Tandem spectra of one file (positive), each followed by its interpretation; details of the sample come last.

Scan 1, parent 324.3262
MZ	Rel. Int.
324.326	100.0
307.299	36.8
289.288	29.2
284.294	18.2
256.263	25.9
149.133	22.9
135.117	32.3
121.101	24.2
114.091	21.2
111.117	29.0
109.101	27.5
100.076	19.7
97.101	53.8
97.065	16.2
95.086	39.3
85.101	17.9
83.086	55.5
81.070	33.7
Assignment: Probably FA 21:1 amide, C21H41NO, as [M+H]+. tR 493 s.
Peak formulas, by exact mass: m/z 81.070 C6H9+ | m/z 83.086 C6H11+ | m/z 85.101 C6H13+ | m/z 95.086 C7H11+ | m/z 97.065 C6H9O+ | m/z 97.101 C7H13+ | m/z 100.076 C5H10NO+ | m/z 109.101 C8H13+ | m/z 111.117 C8H15+ | m/z 114.091 C6H12NO+ | m/z 149.133 C11H17+ | m/z 256.263 C16H34NO+ (loss of C5H8) | m/z 284.294 C18H38NO+ (loss of C3H4) | m/z 289.288 C21H37+ (loss of H2O + NH3) | m/z 307.299 C21H39O+ (loss of NH3) | m/z 324.326 C21H42NO+ precursor

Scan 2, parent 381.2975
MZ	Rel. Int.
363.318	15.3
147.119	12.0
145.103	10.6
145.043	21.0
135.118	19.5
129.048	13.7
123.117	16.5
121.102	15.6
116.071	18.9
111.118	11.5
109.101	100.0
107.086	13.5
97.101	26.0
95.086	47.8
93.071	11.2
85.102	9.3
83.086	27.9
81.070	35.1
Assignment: By mass alone: 116.071 C5H10NO2+, 109.101 C8H13+, 107.086 C8H11+, 97.101 C7H13+, 95.086 C7H11+, 83.086 C6H11+, 81.070 C6H9+. tR 480 s.

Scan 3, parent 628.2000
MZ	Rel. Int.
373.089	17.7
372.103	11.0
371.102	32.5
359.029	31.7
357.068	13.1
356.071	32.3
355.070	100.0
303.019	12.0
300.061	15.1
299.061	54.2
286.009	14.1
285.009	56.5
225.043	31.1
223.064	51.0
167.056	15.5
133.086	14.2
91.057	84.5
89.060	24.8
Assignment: Likely siloxane background ion. tR 491 s.

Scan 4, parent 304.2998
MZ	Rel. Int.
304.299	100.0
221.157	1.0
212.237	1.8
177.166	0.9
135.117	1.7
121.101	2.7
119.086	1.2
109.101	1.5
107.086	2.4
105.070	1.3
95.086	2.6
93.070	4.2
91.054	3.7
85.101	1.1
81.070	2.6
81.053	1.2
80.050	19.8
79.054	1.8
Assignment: Ion formula probably C21H38N+. A better scan would help confirm this. tR 482 s.
Peak formulas, by exact mass: m/z 79.054 C6H7+ | m/z 80.050 C5H6N+ | m/z 81.070 C6H9+ | m/z 85.101 C6H13+ | m/z 91.054 C7H7+ | m/z 93.070 C7H9+ | m/z 95.086 C7H11+ | m/z 105.070 C8H9+ | m/z 107.086 C8H11+ | m/z 109.101 C8H13+ | m/z 119.086 C9H11+ | m/z 212.237 C14H30N+ (loss of C7H8) | m/z 304.299 C21H38N+ precursor

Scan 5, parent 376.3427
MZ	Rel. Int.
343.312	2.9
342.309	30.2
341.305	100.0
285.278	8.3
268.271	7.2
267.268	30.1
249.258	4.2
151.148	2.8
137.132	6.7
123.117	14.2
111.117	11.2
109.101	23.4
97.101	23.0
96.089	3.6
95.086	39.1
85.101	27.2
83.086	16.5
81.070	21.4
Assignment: A weak lead: MG 18:0, C21H42O4, [M+NH4]+. tR 475 s.
Peak formulas, by exact mass: m/z 81.070 C6H9+ | m/z 83.086 C6H11+ | m/z 85.101 C6H13+ | m/z 95.086 C7H11+ | m/z 97.101 C7H13+ | m/z 109.101 C8H13+ | m/z 111.117 C8H15+ | m/z 137.132 C10H17+ | m/z 249.258 C18H33+ | m/z 267.268 C18H35O+ | m/z 285.278 C18H37O2+ (loss of C3H9NO2) | m/z 341.305 C21H41O3+ (loss of H2O + NH3)

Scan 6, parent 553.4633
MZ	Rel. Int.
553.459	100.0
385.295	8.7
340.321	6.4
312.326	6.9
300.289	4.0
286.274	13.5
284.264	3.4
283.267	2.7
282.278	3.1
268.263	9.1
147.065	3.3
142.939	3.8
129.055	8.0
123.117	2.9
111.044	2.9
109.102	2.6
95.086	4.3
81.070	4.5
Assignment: By mass alone: 111.044 C6H7O2+, 95.086 C7H11+, 81.070 C6H9+. tR 477 s.

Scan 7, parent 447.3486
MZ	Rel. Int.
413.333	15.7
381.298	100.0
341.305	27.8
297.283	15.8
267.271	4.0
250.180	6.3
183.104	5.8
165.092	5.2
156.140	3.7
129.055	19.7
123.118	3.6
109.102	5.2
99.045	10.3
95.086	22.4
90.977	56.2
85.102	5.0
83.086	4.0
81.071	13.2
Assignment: By mass alone: 109.102 C8H13+, 99.045 C5H7O2+, 95.086 C7H11+, 85.102 C6H13+, 81.071 C6H9+. tR 476 s.

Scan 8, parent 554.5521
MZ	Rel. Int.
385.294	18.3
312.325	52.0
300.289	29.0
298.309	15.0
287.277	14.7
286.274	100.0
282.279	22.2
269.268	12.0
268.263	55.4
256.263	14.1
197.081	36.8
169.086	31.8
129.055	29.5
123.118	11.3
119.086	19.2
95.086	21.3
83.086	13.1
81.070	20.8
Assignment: Formula candidates: C35H72NO3+, score 0.48. By mass alone: 129.055 C6H9O3+, 119.086 C9H11+, 95.086 C7H11+, 83.086 C6H11+, 81.070 C6H9+. tR 484 s.

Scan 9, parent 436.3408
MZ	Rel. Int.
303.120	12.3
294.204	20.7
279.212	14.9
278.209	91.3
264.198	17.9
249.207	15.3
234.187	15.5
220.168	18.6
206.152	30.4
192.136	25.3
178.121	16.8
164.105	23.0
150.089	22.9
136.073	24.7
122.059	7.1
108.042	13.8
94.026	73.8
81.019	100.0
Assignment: Not annotated. tR 494 s.

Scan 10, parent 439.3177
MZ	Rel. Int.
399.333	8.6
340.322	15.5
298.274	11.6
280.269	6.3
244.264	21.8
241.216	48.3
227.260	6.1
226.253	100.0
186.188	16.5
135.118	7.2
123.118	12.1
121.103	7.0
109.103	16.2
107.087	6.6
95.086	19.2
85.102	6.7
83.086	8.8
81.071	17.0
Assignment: Ion formula probably C24H48KO4+. This ion alone may not settle the call. tR 481 s.

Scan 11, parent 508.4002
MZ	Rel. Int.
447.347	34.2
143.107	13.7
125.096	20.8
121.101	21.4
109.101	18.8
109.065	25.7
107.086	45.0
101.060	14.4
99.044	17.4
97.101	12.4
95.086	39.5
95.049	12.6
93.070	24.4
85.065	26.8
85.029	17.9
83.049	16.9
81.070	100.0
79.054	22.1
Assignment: C30H54NO5+; most likely C30H50O5 as [M+NH4]+. No structure assigned. tR 489 s.
Peak formulas, by exact mass: m/z 79.054 C6H7+ | m/z 81.070 C6H9+ | m/z 83.049 C5H7O+ | m/z 85.029 C4H5O2+ | m/z 85.065 C5H9O+ | m/z 93.070 C7H9+ | m/z 95.049 C6H7O+ | m/z 95.086 C7H11+ | m/z 97.101 C7H13+ | m/z 99.044 C5H7O2+ | m/z 101.060 C5H9O2+ | m/z 107.086 C8H11+ | m/z 109.065 C7H9O+ | m/z 109.101 C8H13+ | m/z 125.096 C8H13O+ | m/z 143.107 C8H15O2+ | m/z 447.347 C28H47O4+ (loss of C2H7NO)

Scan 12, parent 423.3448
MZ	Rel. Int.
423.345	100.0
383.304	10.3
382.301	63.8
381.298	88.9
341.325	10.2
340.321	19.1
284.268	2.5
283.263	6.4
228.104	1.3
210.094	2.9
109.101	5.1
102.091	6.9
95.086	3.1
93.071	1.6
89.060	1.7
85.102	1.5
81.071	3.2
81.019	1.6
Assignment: C24H48NaO4+; most likely C24H48O4 as [M+Na]+. No structure assigned. tR 477 s.

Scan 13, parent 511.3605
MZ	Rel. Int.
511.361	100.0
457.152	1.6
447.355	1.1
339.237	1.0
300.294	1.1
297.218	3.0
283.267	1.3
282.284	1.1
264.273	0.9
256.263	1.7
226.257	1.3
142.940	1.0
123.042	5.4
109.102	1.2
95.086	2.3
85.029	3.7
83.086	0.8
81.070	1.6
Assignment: By mass alone: 95.086 C7H11+, 85.029 C4H5O2+, 83.086 C6H11+, 81.070 C6H9+. tR 486 s.

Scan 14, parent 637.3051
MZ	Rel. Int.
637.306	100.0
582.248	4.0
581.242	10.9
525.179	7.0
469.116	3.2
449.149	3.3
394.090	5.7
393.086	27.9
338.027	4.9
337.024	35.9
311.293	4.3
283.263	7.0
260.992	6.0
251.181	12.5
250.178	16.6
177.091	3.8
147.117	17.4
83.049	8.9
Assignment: C33H51O8P2+; most likely C33H50O8P2 as [M+H]+. No structure assigned. tR 480 s.
Peak formulas, by exact mass: m/z 83.049 C5H7O+ | m/z 147.117 C11H15+ | m/z 177.091 C11H13O2+ | m/z 260.992 C5H11O8P2+ | m/z 283.263 C18H35O2+ | m/z 311.293 C20H39O2+ | m/z 337.024 C11H15O8P2+ | m/z 393.086 C15H23O8P2+ | m/z 449.149 C19H31O8P2+ | m/z 469.116 C21H27O8P2+ | m/z 525.179 C25H35O8P2+ | m/z 581.242 C29H43O8P2+ (loss of C4H8) | m/z 582.248 C29H44O8P2+• | m/z 637.306 C33H51O8P2+ precursor
Chance of each structure for C33H50O8P2 [M+H]+: 48% CC(C)(C)c1ccc(OP2(=O)OCC3(CO2)COP(=O)(Oc2ccc(C(C)(C)C)cc2C(C)(C)C)OC3)c(C(C)(C)C)c1 | 52% none of these

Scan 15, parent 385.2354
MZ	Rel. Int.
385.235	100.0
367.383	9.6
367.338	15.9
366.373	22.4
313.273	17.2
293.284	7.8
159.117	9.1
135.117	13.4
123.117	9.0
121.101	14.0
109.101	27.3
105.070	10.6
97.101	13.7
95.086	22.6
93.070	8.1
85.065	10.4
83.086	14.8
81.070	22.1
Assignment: Ion formula probably C22H34NaO4+. tR 479 s.
Peak formulas, by exact mass: m/z 81.070 C6H9+ | m/z 83.086 C6H11+ | m/z 85.065 C5H9O+ | m/z 93.070 C7H9+ | m/z 95.086 C7H11+ | m/z 97.101 C7H13+ | m/z 105.070 C8H9+ | m/z 109.101 C8H13+ | m/z 159.117 C12H15+ | m/z 385.235 C22H34NaO4+ precursor

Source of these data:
The study covers: Homo sapiens, Propionibacterium acnes
Acquired on: Q Exactive
Preparation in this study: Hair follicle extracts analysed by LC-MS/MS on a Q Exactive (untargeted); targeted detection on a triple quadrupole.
Run details: material: hair follicle extract
Data set: hair follicles propimycin detection
